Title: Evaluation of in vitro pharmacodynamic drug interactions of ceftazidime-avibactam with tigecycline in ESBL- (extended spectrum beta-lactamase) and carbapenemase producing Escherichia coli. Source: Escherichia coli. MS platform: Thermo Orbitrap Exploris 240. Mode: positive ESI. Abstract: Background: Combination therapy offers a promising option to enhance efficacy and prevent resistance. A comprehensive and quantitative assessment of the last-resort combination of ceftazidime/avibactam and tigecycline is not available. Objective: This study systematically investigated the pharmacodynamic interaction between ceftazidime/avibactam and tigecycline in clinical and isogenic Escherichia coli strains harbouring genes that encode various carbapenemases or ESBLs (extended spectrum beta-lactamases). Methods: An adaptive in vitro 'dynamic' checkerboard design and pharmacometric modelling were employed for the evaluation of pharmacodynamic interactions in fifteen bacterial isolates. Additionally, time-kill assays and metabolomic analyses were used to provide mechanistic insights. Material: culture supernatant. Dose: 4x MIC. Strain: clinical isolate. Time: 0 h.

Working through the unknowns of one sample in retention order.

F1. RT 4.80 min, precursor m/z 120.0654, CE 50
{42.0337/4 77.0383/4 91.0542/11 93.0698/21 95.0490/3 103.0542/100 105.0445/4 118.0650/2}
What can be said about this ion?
Composition C4H10NO3+; not identified further. A better scan would help confirm this. The spectrum may be mixed.

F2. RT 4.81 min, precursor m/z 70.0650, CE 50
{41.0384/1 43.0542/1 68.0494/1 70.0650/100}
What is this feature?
Composition C4H8N+; not identified further.
Peak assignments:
- 41.0384 = C3H5+
- 43.0542 = C3H7+
- 70.0650 = C4H8N+ (precursor)

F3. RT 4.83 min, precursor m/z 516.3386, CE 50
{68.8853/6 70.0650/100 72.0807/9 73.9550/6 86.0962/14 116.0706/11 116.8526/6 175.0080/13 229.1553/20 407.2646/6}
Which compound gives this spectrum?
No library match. Formula candidates: C23H50NO11+ (score 0.09, explains 69%). By mass alone: 116.0706 C5H10NO2+, 86.0962 C5H12N+, 72.0807 C4H10N+, 70.0650 C4H8N+.

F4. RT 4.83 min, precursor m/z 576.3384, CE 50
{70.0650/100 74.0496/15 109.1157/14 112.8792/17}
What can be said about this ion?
Ion formula probably C29H46N5O7+. A better scan would help confirm this.
Peak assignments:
- 70.0650 = C4H8N+

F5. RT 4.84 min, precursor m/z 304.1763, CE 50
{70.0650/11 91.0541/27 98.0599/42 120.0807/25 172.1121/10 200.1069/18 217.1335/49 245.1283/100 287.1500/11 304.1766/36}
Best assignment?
Likely N=C(N)NCCCC1NC(=O)C(Cc2ccccc2)NC1=O or a close isomer (C15H21N5O2, [M+H]+).
Ranked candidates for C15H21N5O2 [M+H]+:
- N=C(N)NCCCC1NC(=O)C(Cc2ccccc2)NC1=O (0.77)
- something else (0.23)
Peak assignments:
- 70.0650 = C4H8N+
- 91.0541 = C7H7+
- 98.0599 = C5H8NO+
- 120.0807 = C8H10N+
- 172.1121 = C12H14N+
- 200.1069 = C13H14NO+
- 217.1335 = C13H17N2O+
- 245.1283 = C14H17N2O2+
- 287.1500 = C15H19N4O2+
- 304.1766 = C15H22N5O2+ (precursor)

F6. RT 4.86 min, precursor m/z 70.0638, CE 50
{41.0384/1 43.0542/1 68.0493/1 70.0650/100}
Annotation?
Ion formula probably C4H8N+.
Peak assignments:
- 41.0384 = C3H5+
- 43.0542 = C3H7+
- 70.0650 = C4H8N+ (precursor)

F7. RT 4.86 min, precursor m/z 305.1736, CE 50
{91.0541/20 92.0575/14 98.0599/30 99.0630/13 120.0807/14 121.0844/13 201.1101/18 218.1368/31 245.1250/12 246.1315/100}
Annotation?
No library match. Formula: undetermined. By mass alone: 120.0807 C8H10N+, 98.0599 C5H8NO+, 91.0541 C7H7+. The spectrum may be mixed.

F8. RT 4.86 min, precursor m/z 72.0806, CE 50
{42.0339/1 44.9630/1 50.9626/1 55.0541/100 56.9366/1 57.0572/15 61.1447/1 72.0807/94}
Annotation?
Composition C4H10N+; not identified further. May be an in-source fragment.
Peak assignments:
- 55.0541 = C4H7+
- 72.0807 = C4H10N+ (precursor)

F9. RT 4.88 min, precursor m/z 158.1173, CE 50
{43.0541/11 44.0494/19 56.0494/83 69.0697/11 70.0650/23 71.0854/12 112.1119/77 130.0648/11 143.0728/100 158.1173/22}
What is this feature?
C8H16NO2+; most likely C8H15NO2 as [M+H]+. No structure assigned.
Peak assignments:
- 43.0541 = C3H7+
- 44.0494 = C2H6N+
- 56.0494 = C3H6N+
- 69.0697 = C5H9+
- 70.0650 = C4H8N+
- 71.0854 = C5H11+
- 112.1119 = C7H14N+
- 158.1173 = C8H16NO2+ (precursor)

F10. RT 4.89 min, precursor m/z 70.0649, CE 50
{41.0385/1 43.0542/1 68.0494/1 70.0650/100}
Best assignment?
Composition C4H8N+; not identified further. The spectrum may be mixed.
Peak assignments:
- 41.0385 = C3H5+
- 43.0542 = C3H7+
- 70.0650 = C4H8N+ (precursor)

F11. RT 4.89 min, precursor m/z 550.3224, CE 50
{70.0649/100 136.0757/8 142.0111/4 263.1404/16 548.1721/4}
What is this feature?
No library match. Formula: undetermined. By mass alone: 136.0757 C8H10NO+, 70.0649 C4H8N+.

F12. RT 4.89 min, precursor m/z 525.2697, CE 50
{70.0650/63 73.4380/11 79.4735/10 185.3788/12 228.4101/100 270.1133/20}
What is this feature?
Ion formula probably C28H37N4O6+. Much of the strong signal is not assigned to this ion.

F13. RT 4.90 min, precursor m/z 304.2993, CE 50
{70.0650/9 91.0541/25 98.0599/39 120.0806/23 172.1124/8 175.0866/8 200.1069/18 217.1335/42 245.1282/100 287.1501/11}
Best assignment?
Ion formula probably C21H38N+. Much of the strong signal is not assigned to this ion. The spectrum may be mixed.

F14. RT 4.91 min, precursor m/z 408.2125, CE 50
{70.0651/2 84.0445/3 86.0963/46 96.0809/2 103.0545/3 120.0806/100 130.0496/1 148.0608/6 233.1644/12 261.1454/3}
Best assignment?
C20H30N3O6+; most likely C20H29N3O6 as [M+H]+. No structure assigned.
Ranked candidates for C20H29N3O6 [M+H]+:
- Leu-Phe-Glu, CC(C)CC(N)C(=O)NC(Cc1ccccc1)C(=O)NC(CCC(=O)O)C(=O)O (0.28)
- Ile-Phe-Glu, CCC(C)C(N)C(=O)NC(Cc1ccccc1)C(=O)NC(CCC(=O)O)C(=O)O (0.17)
- something else (0.55)
Peak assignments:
- 86.0963 = C5H12N+
- 120.0806 = C8H10N+
- 148.0608 = C5H10NO4+
- 233.1644 = C14H21N2O+

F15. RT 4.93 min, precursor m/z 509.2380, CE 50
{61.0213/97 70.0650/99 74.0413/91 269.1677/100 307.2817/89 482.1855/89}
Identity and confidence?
Ion formula probably C27H33N4O6+. Another ion of the same compound would help confirm this. Much of the strong signal is not assigned to this ion.
